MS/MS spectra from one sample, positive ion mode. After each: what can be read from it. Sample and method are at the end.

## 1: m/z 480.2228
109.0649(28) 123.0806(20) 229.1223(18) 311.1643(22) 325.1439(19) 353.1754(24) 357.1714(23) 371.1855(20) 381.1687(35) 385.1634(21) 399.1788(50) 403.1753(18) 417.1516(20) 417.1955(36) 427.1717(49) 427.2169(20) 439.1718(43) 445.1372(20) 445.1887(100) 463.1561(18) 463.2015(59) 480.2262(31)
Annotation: Ion C24H34NO9+, likely [M+NH4]+ of C24H30O9; structure open. Estimated probability 0.94. Elutes at 6.3 min.
Fragment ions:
- m/z 480.2262 C24H34NO9+ precursor
- m/z 403.1753 C22H27O7+ (loss of C2H7NO2)
- m/z 385.1634 C22H25O6+ (loss of C2H9NO3)
- m/z 381.1687 C23H25O5+ (loss of CH9NO4)
- m/z 371.1855 C22H27O5+
- m/z 353.1754 C22H25O4+
- m/z 311.1643 C20H23O3+
- m/z 229.1223 C15H17O2+
- m/z 123.0806 C8H11O+
- m/z 109.0649 C7H9O+

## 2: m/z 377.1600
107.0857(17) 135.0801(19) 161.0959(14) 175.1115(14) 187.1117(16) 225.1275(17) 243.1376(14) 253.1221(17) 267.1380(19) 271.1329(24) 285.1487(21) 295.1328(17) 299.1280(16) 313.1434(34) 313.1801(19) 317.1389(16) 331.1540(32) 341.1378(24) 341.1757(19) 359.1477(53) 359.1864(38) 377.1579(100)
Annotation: Ion C20H25O7+, likely [M+H]+ of C20H24O7; structure open. Estimated probability 0.71. Elutes at 6.3 min.
Fragment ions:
- m/z 377.1579 C20H25O7+ precursor
- m/z 341.1378 C20H21O5+ (loss of 2 H2O)
- m/z 331.1540 C19H23O5+ (loss of CH2O2)
- m/z 317.1389 C18H21O5+ (loss of C2H4O2)
- m/z 313.1434 C19H21O4+ (loss of CH2O2 + H2O)
- m/z 299.1280 C18H19O4+ (loss of C2H6O3)
- m/z 295.1328 C19H19O3+ (loss of CH6O4)
- m/z 285.1487 C18H21O3+ (loss of C2H4O4)
- m/z 271.1329 C17H19O3+
- m/z 267.1380 C18H19O2+
- m/z 253.1221 C17H17O2+
- m/z 243.1376 C16H19O2+
- m/z 225.1275 C16H17O+
- m/z 187.1117 C13H15O+
- m/z 175.1115 C12H15O+
- m/z 161.0959 C11H13O+
- m/z 135.0801 C9H11O+
- m/z 107.0857 C8H11+

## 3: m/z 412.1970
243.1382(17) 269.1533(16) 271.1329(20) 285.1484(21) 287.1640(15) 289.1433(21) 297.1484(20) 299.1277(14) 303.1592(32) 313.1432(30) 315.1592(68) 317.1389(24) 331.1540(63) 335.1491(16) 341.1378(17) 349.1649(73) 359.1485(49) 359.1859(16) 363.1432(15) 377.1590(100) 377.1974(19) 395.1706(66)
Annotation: Ion C20H30NO8+, likely [M+NH4]+ of C20H26O8; structure open. A better scan would help confirm this. Estimated probability 0.86. Elutes at 6.2 min.
Fragment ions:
- m/z 395.1706 C20H27O8+ (loss of NH3)
- m/z 377.1590 C20H25O7+ (loss of H2O + NH3)
- m/z 363.1432 C19H23O7+ (loss of CH7NO)
- m/z 359.1485 C20H23O6+ (loss of 2 H2O + NH3)
- m/z 349.1649 C19H25O6+ (loss of CH5NO2)
- m/z 341.1378 C20H21O5+ (loss of H9NO3)
- m/z 335.1491 C18H23O6+ (loss of C2H7NO2)
- m/z 331.1540 C19H23O5+ (loss of CH7NO3)
- m/z 317.1389 C18H21O5+ (loss of C2H9NO3)
- m/z 315.1592 C19H23O4+ (loss of CH7NO4)
- m/z 313.1432 C19H21O4+ (loss of CH9NO4)
- m/z 303.1592 C18H23O4+
- m/z 299.1277 C18H19O4+
- m/z 297.1484 C19H21O3+
- m/z 289.1433 C17H21O4+
- m/z 287.1640 C18H23O3+
- m/z 285.1484 C18H21O3+
- m/z 271.1329 C17H19O3+
- m/z 269.1533 C18H21O2+
- m/z 243.1382 C16H19O2+

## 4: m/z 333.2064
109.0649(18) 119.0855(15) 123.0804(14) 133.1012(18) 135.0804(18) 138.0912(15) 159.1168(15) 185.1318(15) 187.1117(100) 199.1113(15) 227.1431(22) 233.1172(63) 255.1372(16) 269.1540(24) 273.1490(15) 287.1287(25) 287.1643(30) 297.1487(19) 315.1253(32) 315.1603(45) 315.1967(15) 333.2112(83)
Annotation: Precursor loses H2O to 315.1967, C2H6O to 287.1643. Small ions: 159.1168 C12H15+, 138.0912 C8H12NO+, 135.0804 C9H11O+, 133.1012 C10H13+, 123.0804 C8H11O+, 119.0855 C9H11+, 109.0649 C7H9O+. Elutes at 6.2 min.

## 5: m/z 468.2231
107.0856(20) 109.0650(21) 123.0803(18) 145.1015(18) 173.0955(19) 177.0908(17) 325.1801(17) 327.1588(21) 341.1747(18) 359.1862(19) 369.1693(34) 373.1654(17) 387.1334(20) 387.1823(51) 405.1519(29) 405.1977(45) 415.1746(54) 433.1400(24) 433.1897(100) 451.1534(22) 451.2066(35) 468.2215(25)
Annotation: Ion C23H34NO9+, likely [M+NH4]+ of C23H30O9; structure open. Estimated probability 0.95. Elutes at 6.3 min.
Fragment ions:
- m/z 468.2215 C23H34NO9+ precursor
- m/z 415.1746 C23H27O7+ (loss of 2 H2O + NH3)
- m/z 373.1654 C21H25O6+ (loss of C2H9NO3)
- m/z 369.1693 C22H25O5+ (loss of CH9NO4)
- m/z 359.1862 C21H27O5+
- m/z 341.1747 C21H25O4+
- m/z 327.1588 C20H23O4+
- m/z 325.1801 C21H25O3+
- m/z 177.0908 C11H13O2+
- m/z 173.0955 C12H13O+
- m/z 145.1015 C11H13+
- m/z 123.0803 C8H11O+
- m/z 109.0650 C7H9O+
- m/z 107.0856 C8H11+

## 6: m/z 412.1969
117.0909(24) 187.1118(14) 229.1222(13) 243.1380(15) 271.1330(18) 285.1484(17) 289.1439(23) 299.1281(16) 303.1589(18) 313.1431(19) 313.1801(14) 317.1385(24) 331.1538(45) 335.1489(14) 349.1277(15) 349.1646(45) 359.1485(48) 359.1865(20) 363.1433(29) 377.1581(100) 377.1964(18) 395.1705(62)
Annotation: Ion C20H30NO8+, likely [M+NH4]+ of C20H26O8; structure open. Estimated probability 0.95. Elutes at 6.3 min.
Fragment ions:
- m/z 395.1705 C20H27O8+ (loss of NH3)
- m/z 363.1433 C19H23O7+ (loss of CH7NO)
- m/z 359.1485 C20H23O6+ (loss of 2 H2O + NH3)
- m/z 349.1646 C19H25O6+ (loss of CH5NO2)
- m/z 349.1277 C18H21O7+ (loss of C2H9NO)
- m/z 335.1489 C18H23O6+ (loss of C2H7NO2)
- m/z 331.1538 C19H23O5+ (loss of CH7NO3)
- m/z 317.1385 C18H21O5+ (loss of C2H9NO3)
- m/z 313.1431 C19H21O4+ (loss of CH9NO4)
- m/z 303.1589 C18H23O4+
- m/z 299.1281 C18H19O4+
- m/z 289.1439 C17H21O4+
- m/z 285.1484 C18H21O3+
- m/z 271.1330 C17H19O3+
- m/z 243.1380 C16H19O2+
- m/z 229.1222 C15H17O2+
- m/z 187.1118 C13H15O+
- m/z 117.0909 C6H13O2+

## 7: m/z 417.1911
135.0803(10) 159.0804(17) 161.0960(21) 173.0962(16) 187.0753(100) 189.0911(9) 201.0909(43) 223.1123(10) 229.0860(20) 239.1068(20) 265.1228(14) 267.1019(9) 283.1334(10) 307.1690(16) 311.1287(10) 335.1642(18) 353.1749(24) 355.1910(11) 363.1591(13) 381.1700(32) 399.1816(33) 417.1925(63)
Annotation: Ion C23H29O7+, likely [M+H]+ of C23H28O7; structure open. Estimated probability 0.78. Elutes at 6.3 min.
Fragment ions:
- m/z 417.1925 C23H29O7+ precursor
- m/z 381.1700 C23H25O5+ (loss of 2 H2O)
- m/z 363.1591 C23H23O4+ (loss of 3 H2O)
- m/z 355.1910 C22H27O4+ (loss of CH2O3)
- m/z 353.1749 C22H25O4+ (loss of CH2O2 + H2O)
- m/z 335.1642 C22H23O3+ (loss of CH6O4)
- m/z 311.1287 C19H19O4+
- m/z 307.1690 C21H23O2+
- m/z 283.1334 C18H19O3+
- m/z 267.1019 C17H15O3+
- m/z 265.1228 C18H17O2+
- m/z 239.1068 C16H15O2+
- m/z 229.0860 C14H13O3+
- m/z 223.1123 C16H15O+
- m/z 201.0909 C13H13O2+
- m/z 189.0911 C12H13O2+
- m/z 187.0753 C12H11O2+
- m/z 173.0962 C12H13O+
- m/z 161.0960 C11H13O+
- m/z 159.0804 C11H11O+
- m/z 135.0803 C9H11O+

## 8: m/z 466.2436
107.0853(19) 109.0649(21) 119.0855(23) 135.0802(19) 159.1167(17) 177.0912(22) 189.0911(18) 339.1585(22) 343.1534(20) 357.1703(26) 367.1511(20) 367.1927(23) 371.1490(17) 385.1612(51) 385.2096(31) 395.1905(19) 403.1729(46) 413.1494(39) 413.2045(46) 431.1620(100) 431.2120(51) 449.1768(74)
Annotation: Tentative composition C24H36NO8+. A better scan would help confirm this. Estimated probability 0.79. Elutes at 6.3 min.
Fragment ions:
- m/z 413.2045 C20H31NO8+•
- m/z 385.2096 C19H31NO7+•
- m/z 371.1490 C21H23O6+ (loss of C3H13NO2)
- m/z 357.1703 C21H25O5+
- m/z 339.1585 C21H23O4+
- m/z 189.0911 C12H13O2+
- m/z 177.0912 C11H13O2+
- m/z 159.1167 C12H15+
- m/z 135.0802 C9H11O+
- m/z 119.0855 C9H11+
- m/z 109.0649 C7H9O+
- m/z 107.0853 C8H11+

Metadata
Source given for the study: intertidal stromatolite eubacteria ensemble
Instrument: Q Exactive
Preparation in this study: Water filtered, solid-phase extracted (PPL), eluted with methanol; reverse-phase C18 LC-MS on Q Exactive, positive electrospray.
Run details: method: C18 reverse phase, positive ESI, Q Exactive; site: S4; material: pool water (dissolved organic matter); setting: stromatolite barrage pool; extract: methanol (100%)
Title: South African (Nov 2018) stromatolites Dissolved Organic Matter analysis of Schoenmakerskop barrage pool
